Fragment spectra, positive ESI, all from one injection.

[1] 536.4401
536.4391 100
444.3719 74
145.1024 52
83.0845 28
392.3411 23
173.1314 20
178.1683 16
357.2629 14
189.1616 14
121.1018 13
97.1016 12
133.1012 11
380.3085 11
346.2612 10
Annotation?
Low-mass fragments fit 133.1012 C10H13+, 121.1018 C9H13+, 97.1016 C7H13+, 83.0845 C6H11+. No formula scored well. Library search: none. Observed at 7.6 min.

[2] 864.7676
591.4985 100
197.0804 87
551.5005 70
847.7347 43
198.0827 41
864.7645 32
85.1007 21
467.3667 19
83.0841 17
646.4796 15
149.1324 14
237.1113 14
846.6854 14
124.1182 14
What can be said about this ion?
Best ion formula, uncertain: C53H102NO7+. Observed at 7.6 min.
Fragment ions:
85.1007 = C6H13+
149.1324 = C11H17+
197.0804 = C10H13O4+
237.1113 = C13H17O4+
467.3667 = C35H47+
551.5005 = C35H67O4+
591.4985 = C37H67O5+
847.7347 = C53H99O7+ (loss of NH3)
864.7645 = C53H102NO7+ precursor

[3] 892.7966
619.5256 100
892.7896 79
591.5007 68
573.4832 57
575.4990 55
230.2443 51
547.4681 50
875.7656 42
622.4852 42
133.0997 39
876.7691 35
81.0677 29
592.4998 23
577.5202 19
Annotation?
Best ion formula, uncertain: C55H104NO7+. The selected precursor is its M+2 isotope peak. (p = 0.72). Observed at 7.7 min.

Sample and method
Mass spectrometer: 6560 Q-TOF LC/MS
Study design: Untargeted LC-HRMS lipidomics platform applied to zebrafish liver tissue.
Run type: pooled QC
Project: Lipidomics of zebrafish liver tissues
Tags: lipidomics
